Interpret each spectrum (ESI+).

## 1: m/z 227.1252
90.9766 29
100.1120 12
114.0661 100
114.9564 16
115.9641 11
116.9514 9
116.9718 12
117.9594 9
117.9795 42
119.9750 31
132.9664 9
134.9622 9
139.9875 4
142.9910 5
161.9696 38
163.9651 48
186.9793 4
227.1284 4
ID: Likely inorganic or metal-containing ion. (p = 0.80). Retention time: 9.4 min.

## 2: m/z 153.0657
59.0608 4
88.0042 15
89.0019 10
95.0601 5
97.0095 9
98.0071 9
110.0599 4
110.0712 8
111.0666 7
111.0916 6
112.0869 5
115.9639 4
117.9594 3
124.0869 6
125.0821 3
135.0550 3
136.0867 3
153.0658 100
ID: C7H9N2O2+; most likely C7H8N2O2 as [M+H]+. No structure assigned. Retention time: 9.5 min.

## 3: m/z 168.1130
59.0608 33 C2H7N2+
85.0761 13 C4H9N2+ (C4H5NO lost)
86.0599 32 C4H8NO+ (C4H6N2 lost)
109.0759 67 C6H9N2+ (C2H5NO lost)
110.0598 12 C6H8NO+ (C2H6N2 lost)
114.0661 62 C4H8N3O+ (C4H6 lost)
124.0872 38 C6H10N3+ (C2H4O lost)
125.0722 17
125.0821 100
125.0902 36
126.0674 48
126.0762 50
126.1026 63 C6H12N3+ (C2H2O lost)
127.0501 13
127.0867 34 C6H11N2O+ (C2H3N lost)
150.0659 20
150.1024 20 C8H12N3+ (H2O lost)
168.1124 80 precursor
ID: The ion is C8H14N3O+. (p = 0.96). Retention time: 9.5 min.

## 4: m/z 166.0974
59.0608 8 C2H7N2+
66.0340 2
67.0294 4 C3H3N2+ (C5H9NO lost)
83.0605 34 C4H7N2+ (C4H5NO lost)
84.0443 3
107.0602 6 C6H7N2+ (C2H5NO lost)
109.0760 5 C6H9N2+ (C2H3NO lost)
120.0807 21
123.0914 3
124.0869 100 C6H10N3+ (C2H2O lost)
125.0708 15 C6H9N2O+ (C2H3N lost)
125.0819 57
126.0658 4 C5H8N3O+ (C3H4 lost)
148.0868 22 C8H10N3+ (H2O lost)
149.0707 7 C8H9N2O+ (NH3 lost)
149.0820 11
150.0658 2
166.0971 68 precursor
ID: C8H12N3O+; most likely C8H11N3O as [M+H]+. No structure assigned. (p = 0.87). Retention time: 9.5 min.
Ranked candidates for C8H11N3O [M+H]+: N-(2,5-dimethylpyrimidin-4-yl)acetamide, CC(=O)Nc1nc(C)ncc1C (in silico) 9% | CC(=O)Nc1cnc(C)nc1C (in silico) 4% | CC(=O)Nc1nc(C)cnc1C (in silico) 4% | none of these 83%

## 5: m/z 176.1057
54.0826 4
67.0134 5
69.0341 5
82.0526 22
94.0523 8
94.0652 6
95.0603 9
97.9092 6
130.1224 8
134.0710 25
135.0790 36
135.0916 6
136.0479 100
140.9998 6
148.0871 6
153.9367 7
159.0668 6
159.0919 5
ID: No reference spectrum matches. No formula scored well. By mass alone: 135.0916 C8H11N2+, 134.0710 C7H8N3+, 94.0652 C6H8N+. Retention time: 9.5 min.

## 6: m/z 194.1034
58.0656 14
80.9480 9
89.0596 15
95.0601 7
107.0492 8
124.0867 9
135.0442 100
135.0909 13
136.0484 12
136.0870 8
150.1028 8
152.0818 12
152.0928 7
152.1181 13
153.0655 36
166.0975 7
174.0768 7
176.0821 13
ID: Tentative composition C8H12N5O+. This spectrum alone may not be enough to confirm it. Retention time: 9.6 min.

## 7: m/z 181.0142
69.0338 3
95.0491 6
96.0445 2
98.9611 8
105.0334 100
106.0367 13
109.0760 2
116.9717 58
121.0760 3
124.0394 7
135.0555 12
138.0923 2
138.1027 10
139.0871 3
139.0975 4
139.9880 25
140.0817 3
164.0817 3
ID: Likely inorganic or metal-containing ion. (p = 0.80). Retention time: 9.6 min.

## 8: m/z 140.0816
57.0451 15 C2H5N2+ (C4H5NO lost)
58.0656 20 C3H8N+ (C3H2N2O lost)
59.0607 32 C2H7N2+ (C4H3NO lost)
74.0966 9
82.0651 8 C5H8N+ (CH2N2O lost)
95.0603 100 C5H7N2+ (CH3NO lost)
97.0760 20 C5H9N2+ (HNCO lost)
98.0712 67 C4H8N3+ (C2H2O lost)
99.0553 15 C4H7N2O+ (C2H3N lost)
99.0917 41
112.0870 8 C5H10N3+ (CO lost)
116.9718 92
121.0396 38
121.0756 29
122.0711 32 C6H8N3+ (H2O lost)
123.0553 9 C6H7N2O+ (NH3 lost)
124.0755 23
140.0817 84 precursor
ID: C6H10N3O+; most likely C6H9N3O as [M+H]+. No structure assigned. (p = 0.82). Retention time: 9.6 min.

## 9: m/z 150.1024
58.0656 2 C3H8N+ (C5H4N2 lost)
67.0292 4 C3H3N2+ (C5H9N lost)
68.0496 3 C4H6N+ (C4H6N2 lost)
69.0448 4 C3H5N2+ (C5H7N lost)
83.0601 4 C4H7N2+ (C4H5N lost)
86.0599 34
91.0539 11 C7H7+ (CH5N3 lost)
108.0557 2 C5H6N3+ (C3H6 lost)
109.0761 22 C6H9N2+ (C2H3N lost)
110.0600 4
110.0712 3 C5H8N3+ (C3H4 lost)
110.0837 18
119.0594 2 C7H7N2+ (CH5N lost)
123.0913 8 C7H11N2+ (HCN lost)
126.0548 5
133.0756 20 C8H9N2+ (NH3 lost)
134.0711 8 C7H8N3+ (CH4 lost)
150.1022 100 precursor
ID: The ion is C8H12N3+. (p = 0.99). Retention time: 9.6 min.

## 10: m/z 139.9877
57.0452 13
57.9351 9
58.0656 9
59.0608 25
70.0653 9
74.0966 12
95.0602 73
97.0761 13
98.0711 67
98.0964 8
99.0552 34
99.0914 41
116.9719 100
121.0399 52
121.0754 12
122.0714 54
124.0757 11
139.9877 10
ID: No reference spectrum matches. No formula scored well. Retention time: 9.6 min.

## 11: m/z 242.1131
91.8813 6
114.0659 10 C4H8N3O+
160.9641 11
178.9742 15
224.1030 26 C10H14N3O3+ (H2O lost)
242.1130 100 precursor
ID: Tentative composition C10H16N3O4+. (p = 0.53). Retention time: 9.7 min.
Ranked candidates for C10H15N3O4 [M+H]+: CC(C(=O)O)C(C)C(=O)NCCc1ncon1 10% | none of these 90%

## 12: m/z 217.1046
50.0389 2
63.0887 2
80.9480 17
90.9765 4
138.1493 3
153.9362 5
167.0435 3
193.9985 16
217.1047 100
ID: Likely inorganic or metal-containing ion. A better scan would help confirm this. (p = 0.78). Retention time: 9.7 min.

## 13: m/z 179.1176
105.0334 100 C7H5O+ (C3H10N2 lost)
106.0372 5
109.0756 3
116.9718 49
135.0554 3
138.1025 11
139.0861 3
139.9876 17
179.1166 5 precursor
ID: Tentative composition C10H15N2O+. Class: Benzene and substituted derivatives. (p = 0.86). Retention time: 9.7 min.

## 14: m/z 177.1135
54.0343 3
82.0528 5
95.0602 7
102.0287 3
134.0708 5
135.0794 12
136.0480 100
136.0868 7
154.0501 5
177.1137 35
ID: Tentative composition C9H13N4+. Much of the strong signal is not assigned to this ion. Retention time: 9.7 min.

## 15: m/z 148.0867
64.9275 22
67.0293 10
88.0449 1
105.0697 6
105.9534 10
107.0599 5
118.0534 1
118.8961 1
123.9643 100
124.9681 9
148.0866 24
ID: Tentative composition C8H10N3+. Much of the strong signal is not assigned to this ion. Retention time: 9.8 min.

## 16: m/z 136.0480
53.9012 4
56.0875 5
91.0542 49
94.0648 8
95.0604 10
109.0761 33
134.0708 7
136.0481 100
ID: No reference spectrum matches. No formula scored well. Retention time: 9.8 min.

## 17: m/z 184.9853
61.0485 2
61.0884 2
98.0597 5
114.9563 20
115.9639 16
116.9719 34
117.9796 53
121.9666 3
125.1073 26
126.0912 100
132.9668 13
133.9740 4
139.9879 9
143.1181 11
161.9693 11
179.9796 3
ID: Likely inorganic or metal-containing ion. (p = 0.80). Retention time: 9.9 min.

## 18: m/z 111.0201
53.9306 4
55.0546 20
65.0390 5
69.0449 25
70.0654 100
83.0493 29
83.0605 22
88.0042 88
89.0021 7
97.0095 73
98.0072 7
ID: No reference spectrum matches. No formula scored well. Retention time: 9.9 min.

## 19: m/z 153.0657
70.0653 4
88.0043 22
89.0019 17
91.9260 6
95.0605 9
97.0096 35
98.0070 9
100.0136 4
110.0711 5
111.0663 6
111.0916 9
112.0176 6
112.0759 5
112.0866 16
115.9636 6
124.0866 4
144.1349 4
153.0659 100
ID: C7H9N2O2+; most likely C7H8N2O2 as [M+H]+. No structure assigned. Retention time: 10.0 min.

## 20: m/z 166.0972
59.0606 5 C2H7N2+
63.9505 3
83.0604 35 C4H7N2+ (C4H5NO lost)
84.0641 4
107.0605 4 C6H7N2+ (C2H5NO lost)
120.0809 30
122.0711 48 C6H8N3+ (C2H4O lost)
124.0505 4
124.0868 100 C6H10N3+ (C2H2O lost)
125.0821 64
125.1071 5
138.1021 4 C7H12N3+ (CO lost)
148.0870 17 C8H10N3+ (H2O lost)
149.0814 8
166.0968 58 precursor
ID: C8H12N3O+; most likely C8H11N3O as [M+H]+. No structure assigned. (p = 0.86). Retention time: 10.0 min.
Ranked candidates for C8H11N3O [M+H]+: N-[(2-methylpyrimidin-4-yl)methyl]acetamide, CC(=O)NCc1ccnc(C)n1 5% | CC(=O)Cc1cnc(C)nc1N (in silico) 5% | Cc1ncc(CCC=O)c(N)n1 (in silico) 3% | none of these 87%

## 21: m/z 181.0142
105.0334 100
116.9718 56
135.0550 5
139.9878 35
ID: Likely inorganic or metal-containing ion. (p = 0.80). Retention time: 10.1 min.

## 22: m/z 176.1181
67.8930 5
82.0527 26
94.0527 7
95.0603 8 C5H7N2+ (C5H7N lost)
108.0685 6
117.9254 6
134.0712 13 C7H8N3+ (C3H6 lost)
135.0790 70 C7H9N3+•
136.0482 100
176.1184 46 precursor
ID: Tentative composition C10H14N3+. (p = 0.83). Retention time: 10.1 min.

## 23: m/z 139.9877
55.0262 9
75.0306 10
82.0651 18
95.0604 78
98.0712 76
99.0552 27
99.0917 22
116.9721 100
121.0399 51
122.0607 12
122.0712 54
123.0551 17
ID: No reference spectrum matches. No formula scored well. Retention time: 10.2 min.

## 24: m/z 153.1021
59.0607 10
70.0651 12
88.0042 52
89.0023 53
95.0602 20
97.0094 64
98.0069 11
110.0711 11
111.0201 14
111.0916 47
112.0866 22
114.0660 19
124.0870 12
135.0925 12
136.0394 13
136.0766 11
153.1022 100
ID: Tentative composition C8H13N2O+. Retention time: 10.2 min.

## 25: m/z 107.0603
66.0342 100 C4H4N+ (C2H3N lost)
67.0418 8
70.7774 6
90.3854 5
107.0602 27 precursor
ID: The ion is C6H7N2+. (p = 1.00). Retention time: 10.2 min.

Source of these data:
Sample origin: Homo sapiens
Mass spectrometer: Q Exactive
Study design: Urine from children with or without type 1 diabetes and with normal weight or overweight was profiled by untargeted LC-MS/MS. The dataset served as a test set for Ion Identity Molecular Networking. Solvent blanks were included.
Sample metadata: clinical group: no diabetes, overweight; material: urine; method: C18 RP-UHPLC, positive mode, Q Exactive
Title: IIN - Seed Urine Data
